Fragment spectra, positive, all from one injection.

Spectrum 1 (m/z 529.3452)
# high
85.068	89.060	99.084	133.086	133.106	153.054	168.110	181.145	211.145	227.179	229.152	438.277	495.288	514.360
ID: Fragments with one fitting formula: 89.060 C4H9O2+. No confident formula. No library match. Retention 4.9 min.

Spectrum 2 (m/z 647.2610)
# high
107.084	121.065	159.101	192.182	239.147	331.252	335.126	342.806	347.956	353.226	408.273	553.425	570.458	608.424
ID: Composition C38H40NaO8+; not identified further. This ion alone may not settle the call. Some main peaks are unassigned, so the spectrum may be mixed. Retention 6.5 min.

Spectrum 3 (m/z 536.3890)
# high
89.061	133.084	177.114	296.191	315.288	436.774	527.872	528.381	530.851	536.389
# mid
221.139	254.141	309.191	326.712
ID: Fragments with one fitting formula: 89.061 C4H9O2+. No confident formula. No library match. Retention 7.0 min.

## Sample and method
Species: Homo sapiens
Acquired on: maXis
Sample: method: C18 positive ESI, maXis Q-TOF; material: skin swab, Foot; time: week 1.5; treatment: no beauty products; clinical group: healthy
Title: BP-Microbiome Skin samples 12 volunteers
